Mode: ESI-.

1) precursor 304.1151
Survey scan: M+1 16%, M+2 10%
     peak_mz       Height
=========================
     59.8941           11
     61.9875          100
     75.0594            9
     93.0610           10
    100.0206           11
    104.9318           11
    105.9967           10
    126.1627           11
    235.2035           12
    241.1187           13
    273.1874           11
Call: Ion formula probably C11H18N3O7-. A better scan would help confirm this. (p = 0.69). RT 1.6 min. Energy setting: 57.

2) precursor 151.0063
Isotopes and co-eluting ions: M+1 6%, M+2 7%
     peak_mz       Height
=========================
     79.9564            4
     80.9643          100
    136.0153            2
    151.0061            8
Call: C4H7O4S-; most likely C4H8O4S as [M-H]-. No structure assigned. (p = 0.85). RT 1.6 min. Energy setting: 57.
Structure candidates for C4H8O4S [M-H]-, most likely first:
  3-oxobutane-1-sulfonic acid, CC(=O)CCS(=O)(=O)O: 0.08
  1-hydroxybut-2-ene-1-sulfonic acid, CC=CC(O)S(=O)(=O)O: 0.03
  1-hydroxy-2-methylprop-2-ene-1-sulfonic acid, C=C(C)C(O)S(=O)(=O)O: 0.03
  none of these: 0.86

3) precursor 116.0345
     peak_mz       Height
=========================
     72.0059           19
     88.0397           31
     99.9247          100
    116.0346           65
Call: The ion is C4H6NO3-. A better scan would help confirm this. RT 1.6 min. Energy setting: 57.

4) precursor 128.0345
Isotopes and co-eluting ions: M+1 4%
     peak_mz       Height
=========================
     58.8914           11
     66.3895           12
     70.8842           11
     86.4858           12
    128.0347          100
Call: Ion formula probably C5H6NO3-. A better scan would help confirm this. RT 1.5 min. Energy setting: 57.

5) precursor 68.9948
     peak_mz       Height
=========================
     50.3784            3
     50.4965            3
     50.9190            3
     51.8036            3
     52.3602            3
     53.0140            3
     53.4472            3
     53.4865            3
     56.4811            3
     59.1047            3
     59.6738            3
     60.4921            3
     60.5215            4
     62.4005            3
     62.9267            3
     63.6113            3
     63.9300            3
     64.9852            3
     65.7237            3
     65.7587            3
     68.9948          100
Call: Likely inorganic or metal-containing ion. (p = 0.65). RT 1.6 min. Energy setting: 57.

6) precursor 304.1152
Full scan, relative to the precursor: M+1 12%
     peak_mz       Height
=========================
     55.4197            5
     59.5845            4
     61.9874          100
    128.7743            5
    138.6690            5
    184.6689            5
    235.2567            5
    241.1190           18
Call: Ion formula probably C11H18N3O7-. A better scan would help confirm this. (p = 0.69). RT 1.6 min. Energy setting: 57.

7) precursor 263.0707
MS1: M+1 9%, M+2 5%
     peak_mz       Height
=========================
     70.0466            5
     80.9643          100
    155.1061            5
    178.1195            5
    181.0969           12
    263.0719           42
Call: C9H15N2O5S-; most likely C9H16N2O5S as [M-H]-. No structure assigned. A better scan would help confirm this. (p = 0.92). RT 1.5 min. Energy setting: 57.

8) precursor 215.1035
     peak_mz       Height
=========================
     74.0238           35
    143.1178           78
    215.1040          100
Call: Main product ions: 143.1178 C7H15N2O-, 74.0238 C2H4NO2-. C9H15N2O4-; most likely C9H16N2O4 as [M-H]-. No structure assigned. (p = 0.87). RT 1.5 min. Energy setting: 57.

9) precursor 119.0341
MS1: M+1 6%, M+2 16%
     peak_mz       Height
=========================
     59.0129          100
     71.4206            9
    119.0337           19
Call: The ion is C4H7O4-. A better scan would help confirm this. (p = 0.95). RT 1.5 min. Energy setting: 57.

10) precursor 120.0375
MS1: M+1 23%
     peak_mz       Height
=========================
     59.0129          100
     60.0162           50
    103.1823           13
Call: The ion is C4H7O4-. The selected precursor is its M+1 isotope peak. (p = 0.93). RT 1.6 min. Energy setting: 57.

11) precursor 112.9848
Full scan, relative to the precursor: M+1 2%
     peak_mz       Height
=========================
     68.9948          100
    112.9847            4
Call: Likely Trifluoroacetic acid, O=C(O)C(F)(F)F (C2HF3O2, [M-H]-). A better scan would help confirm this. (p = 0.77). RT 1.5 min. Energy setting: 57.
Structure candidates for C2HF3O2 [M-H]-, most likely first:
  Trifluoroacetic acid, O=C(O)C(F)(F)F: 0.77
  none of these: 0.23

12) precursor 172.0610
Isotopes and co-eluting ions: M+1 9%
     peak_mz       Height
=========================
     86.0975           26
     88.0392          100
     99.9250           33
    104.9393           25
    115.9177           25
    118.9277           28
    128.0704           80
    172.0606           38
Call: C7H10NO4-; most likely C7H11NO4 as [M-H]-. No structure assigned. A better scan would help confirm this. (p = 0.85). RT 1.6 min. Energy setting: 57.
Structure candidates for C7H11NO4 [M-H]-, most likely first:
  2-(2-oxobutanoylamino)propanoic acid, CCC(=O)C(=O)NC(C)C(=O)O: 0.16
  none of these: 0.84

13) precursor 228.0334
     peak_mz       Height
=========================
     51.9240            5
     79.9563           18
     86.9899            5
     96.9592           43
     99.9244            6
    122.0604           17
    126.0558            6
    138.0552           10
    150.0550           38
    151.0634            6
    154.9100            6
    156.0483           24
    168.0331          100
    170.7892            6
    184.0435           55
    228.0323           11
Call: Assigned ions: 184.0435 C8H10NO2S-, 156.0483 C7H10NOS-, 150.0550 C8H8NO2-, 96.9592 HO4S-. C9H10NO4S-; most likely C9H11NO4S as [M-H]-. No structure assigned. (p = 0.74) The spectrum may be mixed. RT 1.6 min. Energy setting: 57.

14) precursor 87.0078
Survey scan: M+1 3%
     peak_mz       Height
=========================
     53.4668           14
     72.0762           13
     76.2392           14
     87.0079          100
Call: The ion is C3H3O3-. May be an in-source fragment. RT 1.6 min. Energy setting: 57.

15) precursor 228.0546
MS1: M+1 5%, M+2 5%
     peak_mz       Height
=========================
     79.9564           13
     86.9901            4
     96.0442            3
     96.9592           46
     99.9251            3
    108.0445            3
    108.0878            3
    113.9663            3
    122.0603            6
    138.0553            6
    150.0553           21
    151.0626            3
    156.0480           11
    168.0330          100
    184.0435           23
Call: Fragments: 168.0330 C4H10NO4S-, 96.9592 HO4S-. C6H14NO6S-; most likely C4H11NO4S as [M+CH3COO]-. No structure assigned. (p = 0.74). RT 1.5 min. Energy setting: 57.
Structure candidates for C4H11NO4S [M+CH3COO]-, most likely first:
  [2-(dimethylamino)ethoxy]sulfonic acid, CN(C)CCOS(=O)(=O)O: 0.10
  (2-amino-2-methylpropyl) hydrogen sulfate, CC(C)(N)COS(=O)(=O)O: 0.04
  2-(ethylamino)ethyl hydrogen sulfate, CCNCCOS(=O)(=O)O: 0.03
  none of these: 0.83

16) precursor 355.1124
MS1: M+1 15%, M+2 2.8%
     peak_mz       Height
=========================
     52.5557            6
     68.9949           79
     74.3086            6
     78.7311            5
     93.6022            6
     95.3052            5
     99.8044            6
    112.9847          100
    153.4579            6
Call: C13H18F3N2O6-; most likely C11H18N2O4 as [M+CF3COO]-. No structure assigned. This ion alone may not settle the call. (p = 0.93). RT 1.6 min. Energy setting: 57.

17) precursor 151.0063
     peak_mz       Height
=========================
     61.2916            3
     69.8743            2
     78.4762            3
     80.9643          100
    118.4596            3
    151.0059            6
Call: C4H7O4S-; most likely C4H8O4S as [M-H]-. No structure assigned. A better scan would help confirm this. (p = 0.85). RT 1.6 min. Energy setting: 57.
Structure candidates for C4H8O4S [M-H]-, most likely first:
  3-oxobutane-1-sulfonic acid, CC(=O)CCS(=O)(=O)O: 0.07
  1-hydroxy-2-methylprop-2-ene-1-sulfonic acid, C=C(C)C(O)S(=O)(=O)O: 0.05
  1-hydroxybut-2-ene-1-sulfonic acid, CC=CC(O)S(=O)(=O)O: 0.03
  none of these: 0.85

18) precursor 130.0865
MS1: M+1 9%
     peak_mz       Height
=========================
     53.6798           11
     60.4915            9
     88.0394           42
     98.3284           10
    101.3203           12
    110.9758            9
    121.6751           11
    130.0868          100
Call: The ion is C6H12NO2-. A better scan would help confirm this. RT 1.6 min. Energy setting: 57.

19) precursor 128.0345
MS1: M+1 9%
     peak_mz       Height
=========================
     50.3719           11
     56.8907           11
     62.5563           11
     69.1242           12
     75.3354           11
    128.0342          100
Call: Ion formula probably C5H6NO3-. A better scan would help confirm this. RT 1.6 min. Energy setting: 57.

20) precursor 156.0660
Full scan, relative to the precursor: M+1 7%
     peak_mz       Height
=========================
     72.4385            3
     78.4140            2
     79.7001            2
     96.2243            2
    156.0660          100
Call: Ion formula probably C7H10NO3-. A better scan would help confirm this. RT 1.5 min. Energy setting: 57.

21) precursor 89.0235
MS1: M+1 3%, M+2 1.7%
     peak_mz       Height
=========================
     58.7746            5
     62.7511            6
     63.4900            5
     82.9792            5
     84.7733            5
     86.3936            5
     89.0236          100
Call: The ion is C3H5O3-. A better scan would help confirm this. RT 1.5 min. Energy setting: 57.

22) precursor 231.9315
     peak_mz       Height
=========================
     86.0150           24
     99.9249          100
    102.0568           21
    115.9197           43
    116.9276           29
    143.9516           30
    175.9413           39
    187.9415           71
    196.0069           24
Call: Likely inorganic or metal-containing ion. (p = 0.80). RT 1.6 min. Energy setting: 57.

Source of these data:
MS platform: Thermo Q Exactive HF hybrid Orbitrap
Sample metadata: treatment: Tolterodinetartrate; run type: medium control; material: bacterial growth medium; dose: 20 µM; medium: Brain Heart Infusion; sample source: bacterial growth media
Data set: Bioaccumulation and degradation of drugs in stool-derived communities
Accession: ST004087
